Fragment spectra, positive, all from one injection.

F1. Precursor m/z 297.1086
297.108(100%) C13H17N2O6+ (precursor); 283.030(25%); 279.136(41%); 279.098(83%) C13H15N2O5+ loss of H2O; 251.102(24%); 237.087(26%) C11H13N2O4+ loss of C2H4O2; 233.093(25%) C12H13N2O3+ loss of CH2O2 + H2O; 222.033(35%)
208.097(15%) C11H14NO3+ loss of C2H3NO3; 190.087(15%) C11H12NO2+
-> Best ion formula, uncertain: C13H17N2O6+. This scan alone may not settle the call. Estimated probability 0.81. Retention time: 1.0 min.

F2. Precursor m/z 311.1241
311.124(100%) C14H19N2O6+ (precursor); 294.096(10%); 293.154(20%); 293.114(52%) C14H17N2O5+ loss of H2O; 293.080(10%); 275.103(29%) C14H15N2O4+ loss of 2 H2O; 265.118(16%) C13H17N2O4+ loss of CH2O2; 163.075(9%) C10H11O2+
86.097(25%) C5H12N+; 74.097(13%) C4H12N+
-> Likely formula C14H18N2O6 ([M+H]+, ion C14H19N2O6+). Estimated probability 0.84. Retention time: 1.0 min.

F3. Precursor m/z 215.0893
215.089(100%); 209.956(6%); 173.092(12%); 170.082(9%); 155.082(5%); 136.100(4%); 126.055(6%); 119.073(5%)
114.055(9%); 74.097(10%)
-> By mass alone: 173.092 C7H13N2O3+, 170.082 C8H12NO3+, 155.082 C7H11N2O2+. Retention time: 1.0 min.

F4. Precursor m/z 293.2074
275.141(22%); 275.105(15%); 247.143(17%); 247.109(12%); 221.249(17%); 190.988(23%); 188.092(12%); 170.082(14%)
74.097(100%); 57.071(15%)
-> By mass alone: 74.097 C4H12N+. Retention time: 1.0 min.

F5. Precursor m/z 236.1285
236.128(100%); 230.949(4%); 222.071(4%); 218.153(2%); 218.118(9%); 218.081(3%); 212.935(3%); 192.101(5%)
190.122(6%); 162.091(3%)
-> Best ion formula, uncertain: C13H18NO3+. Retention time: 1.0 min.

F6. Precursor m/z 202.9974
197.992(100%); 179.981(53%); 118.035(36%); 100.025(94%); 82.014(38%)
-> Probably not a sample metabolite as such: magnesium adduct ion, MgC4H7N2O4S+. Estimated probability 0.50. Retention time: 1.1 min.

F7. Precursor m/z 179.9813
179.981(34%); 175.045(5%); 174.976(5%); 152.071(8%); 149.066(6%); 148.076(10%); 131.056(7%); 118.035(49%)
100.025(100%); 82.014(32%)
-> Precursor loses SO3 to 100.025. Retention time: 1.1 min.

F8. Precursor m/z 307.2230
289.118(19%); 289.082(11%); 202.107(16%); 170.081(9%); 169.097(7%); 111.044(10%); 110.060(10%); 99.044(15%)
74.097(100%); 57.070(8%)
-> By mass alone: 99.044 C5H7O2+, 74.097 C4H12N+, 57.070 C4H9+. Candidate ion formulas, none certain: C14H31N2O5+ (score 0.17, explains 43%). Retention time: 1.1 min.

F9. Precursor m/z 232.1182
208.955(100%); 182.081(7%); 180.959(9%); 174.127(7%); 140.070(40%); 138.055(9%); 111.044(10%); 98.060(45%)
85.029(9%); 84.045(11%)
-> Best ion formula, uncertain: C10H18NO5+. Retention time: 1.1 min.

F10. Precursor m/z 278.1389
278.139(100%) C15H20NO4+ (precursor); 260.129(6%) C15H18NO3+ loss of H2O; 237.756(4%); 232.133(4%) C14H18NO2+ loss of CH2O2; 192.986(5%); 163.086(11%); 126.055(3%) C6H8NO2+; 100.076(4%) C5H10NO+
85.029(3%) C4H5O2+; 74.097(5%) C4H12N+
-> Best ion formula, uncertain: C15H20NO4+. Estimated probability 0.77. Retention time: 1.1 min.

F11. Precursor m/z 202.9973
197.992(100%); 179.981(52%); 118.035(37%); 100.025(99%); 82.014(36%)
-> Probably not a sample metabolite as such: magnesium adduct ion, MgC4H7N2O4S+. Estimated probability 0.50. Retention time: 1.2 min.

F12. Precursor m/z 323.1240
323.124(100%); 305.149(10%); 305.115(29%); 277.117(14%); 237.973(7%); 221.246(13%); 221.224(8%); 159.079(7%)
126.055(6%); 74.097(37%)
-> Composition C15H19N2O6+; not identified further. This scan alone may not settle the call. Retention time: 1.2 min.

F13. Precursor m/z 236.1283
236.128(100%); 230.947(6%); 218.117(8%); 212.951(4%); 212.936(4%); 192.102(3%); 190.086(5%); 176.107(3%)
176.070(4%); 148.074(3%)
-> Composition C13H18NO3+; not identified further. Retention time: 1.2 min.

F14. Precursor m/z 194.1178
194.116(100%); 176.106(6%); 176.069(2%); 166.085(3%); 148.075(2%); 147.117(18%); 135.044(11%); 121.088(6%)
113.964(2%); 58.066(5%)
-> Precursor loses C3H9N to 135.044. By mass alone: 147.117 C11H15+, 58.066 C3H8N+. Retention time: 1.2 min.

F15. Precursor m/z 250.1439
250.144(100%) C14H20NO3+ (precursor); 232.134(5%) C14H18NO2+ loss of H2O; 232.097(6%); 218.924(9%); 176.106(4%); 140.070(4%) C7H10NO2+; 126.055(10%) C6H8NO2+; 113.060(4%) C6H9O2+
98.060(4%) C5H8NO+; 84.045(5%) C4H6NO+
-> Best ion formula, uncertain: C14H20NO3+. Estimated probability 0.84. Retention time: 1.2 min.

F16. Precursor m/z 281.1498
281.151(100%) C14H21N2O4+ (precursor); 266.997(7%); 263.139(21%) C14H19N2O3+ loss of H2O; 263.103(9%); 245.130(22%) C14H17N2O2+ loss of 2 H2O; 235.108(9%) C12H15N2O3+ loss of C2H6O; 218.081(4%) C12H12NO3+ loss of C2H9NO; 136.076(4%) C8H10NO+
91.058(6%); 73.048(5%)
-> Composition C14H21N2O4+; not identified further. This scan alone may not settle the call. Estimated probability 0.98. Retention time: 1.2 min.

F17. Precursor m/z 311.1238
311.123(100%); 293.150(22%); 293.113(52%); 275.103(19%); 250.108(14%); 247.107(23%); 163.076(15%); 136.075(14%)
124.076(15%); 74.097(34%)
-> Precursor loses H2O to 293.113, 2 H2O to 275.103. By mass alone: 124.076 C7H10NO+, 74.097 C4H12N+. Retention time: 1.2 min.

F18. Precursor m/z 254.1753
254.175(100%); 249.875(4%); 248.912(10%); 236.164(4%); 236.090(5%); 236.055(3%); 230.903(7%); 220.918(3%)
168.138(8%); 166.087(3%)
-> Best ion formula, uncertain: C14H24NO3+. This scan alone may not settle the call. Retention time: 1.2 min.

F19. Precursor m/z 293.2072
275.139(9%); 275.102(18%); 275.070(6%); 247.107(15%); 231.113(6%); 219.121(18%); 171.044(6%); 126.055(7%) C6H8NO2+
74.097(100%) C4H12N+; 57.071(10%) C4H9+
-> Best ion formula, uncertain: C13H29N2O5+. This ion alone may not settle the call. Estimated probability 0.69. Retention time: 1.2 min.

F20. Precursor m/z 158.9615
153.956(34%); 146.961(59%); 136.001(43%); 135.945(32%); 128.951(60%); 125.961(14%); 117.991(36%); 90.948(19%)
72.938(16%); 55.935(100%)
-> Reads as inorganic or metal-containing ion. Estimated probability 0.80. Retention time: 1.2 min.

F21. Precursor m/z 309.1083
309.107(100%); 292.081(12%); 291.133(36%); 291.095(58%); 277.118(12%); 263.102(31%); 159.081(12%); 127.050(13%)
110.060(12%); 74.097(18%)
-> By mass alone: 127.050 C5H7N2O2+, 110.060 C6H8NO+, 74.097 C4H12N+. Retention time: 1.2 min.

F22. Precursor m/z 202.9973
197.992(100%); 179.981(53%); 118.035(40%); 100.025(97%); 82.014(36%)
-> Probably not a sample metabolite as such: magnesium adduct ion, MgC4H7N2O4S+. Estimated probability 0.50. Retention time: 1.2 min.

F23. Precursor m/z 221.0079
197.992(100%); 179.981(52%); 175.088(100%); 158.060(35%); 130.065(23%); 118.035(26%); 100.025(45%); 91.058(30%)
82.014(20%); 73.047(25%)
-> Unknown. Retention time: 1.2 min.

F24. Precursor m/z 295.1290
295.129(100%) C14H19N2O5+ (precursor); 277.152(8%); 277.119(37%) C14H17N2O4+ loss of H2O; 277.086(9%); 259.108(8%) C14H15N2O3+ loss of 2 H2O; 250.107(9%) C13H16NO4+ loss of CH3NO; 249.122(11%); 249.088(9%) C12H13N2O4+ loss of C2H6O
220.168(19%); 220.143(9%)
-> Likely formula C14H18N2O5 ([M+H]+, ion C14H19N2O5+). Estimated probability 0.77. Retention time: 1.3 min.

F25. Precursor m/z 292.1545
292.154(100%) C16H22NO4+ (precursor); 274.144(9%) C16H20NO3+ loss of H2O; 246.149(3%) C15H20NO2+ loss of CH2O2; 219.218(5%); 219.193(6%); 192.102(3%) C11H14NO2+; 96.081(3%) C6H10N+; 74.097(16%) C4H12N+
-> Likely formula C16H21NO4 ([M+H]+, ion C16H22NO4+). Estimated probability 0.85. Retention time: 1.3 min.
Candidates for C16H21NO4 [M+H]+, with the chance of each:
  11% CCN(CC)C(=O)c1cc(C)c2c(c1O)C(=O)OC(C)C2
  89% other

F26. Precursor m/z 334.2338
316.124(5%); 289.120(5%); 229.118(16%); 222.124(9%); 170.081(6%) C8H12NO3+; 152.070(6%); 126.055(61%) C6H8NO2+; 84.045(11%) C4H6NO+
74.097(100%) C4H12N+; 57.070(11%) C4H9+
-> Best ion formula, uncertain: C15H32N3O5+. This ion alone may not settle the call. Estimated probability 0.85. Retention time: 1.3 min.

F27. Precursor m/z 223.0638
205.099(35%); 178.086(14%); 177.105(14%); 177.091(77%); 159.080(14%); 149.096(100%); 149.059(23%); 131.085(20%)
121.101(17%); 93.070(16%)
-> By mass alone: 93.070 C7H9+. Retention time: 1.3 min.

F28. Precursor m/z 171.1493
171.149(100%) C9H19N2O+ (precursor); 147.945(7%); 127.050(4%); 125.060(4%); 111.044(5%); 97.065(4%); 89.071(100%) C3H9N2O+ loss of C6H10; 83.086(25%) C6H11+ loss of C3H8N2O
72.045(86%) C3H6NO+ loss of C6H13N; 55.055(10%) C4H7+
-> Likely formula C9H18N2O ([M+H]+, ion C9H19N2O+). Estimated probability 0.89. Retention time: 1.3 min.
Candidates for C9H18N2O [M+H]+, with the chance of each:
  14% 3-Cyclohexyl-1,1-dimethylurea, CN(C)C(=O)NC1CCCCC1
  86% other

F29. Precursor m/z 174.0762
174.077(41%) C7H12NO4+ (precursor); 159.104(23%); 146.082(42%) C6H12NO3+ loss of CO; 132.081(44%); 132.066(80%) C5H10NO3+ loss of C2H2O; 128.071(100%) C6H10NO2+ loss of CH2O2; 114.055(24%) C5H8NO2+ loss of C2H4O2; 96.045(31%) C5H6NO+ loss of C2H6O3
86.060(30%) C4H8NO+ loss of C3H4O3; 57.034(54%) C3H5O+
-> Likely formula C7H11NO4 ([M+H]+, ion C7H12NO4+). Estimated probability 0.72. Retention time: 1.3 min.
Candidates, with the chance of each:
  5% 2-(2-oxobutanoylamino)propanoic acid, CCC(=O)C(=O)NC(C)C(=O)O as [M+H]+
  4% 3-hydroxy-2-[(2-methoxyacetyl)amino]butanoic acid, COCC(=O)NC(C(=O)O)C(C)O as [M+H-H2O]+
  4% CCC(=O)C(=O)NCC(=O)OC as [M+H]+ (in silico)
  87% other

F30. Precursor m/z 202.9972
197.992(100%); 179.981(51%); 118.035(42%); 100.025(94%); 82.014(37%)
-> Probably not a sample metabolite as such: magnesium adduct ion, MgC4H7N2O4S+. Estimated probability 0.50. Retention time: 1.3 min.

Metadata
Source given for the study: environmental samples
MS platform: Q Exactive
This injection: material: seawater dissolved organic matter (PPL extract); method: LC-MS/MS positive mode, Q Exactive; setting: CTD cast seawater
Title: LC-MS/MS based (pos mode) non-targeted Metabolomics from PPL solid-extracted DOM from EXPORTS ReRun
Tags: dom, EXPORTS, Marine Metabolomics
Repository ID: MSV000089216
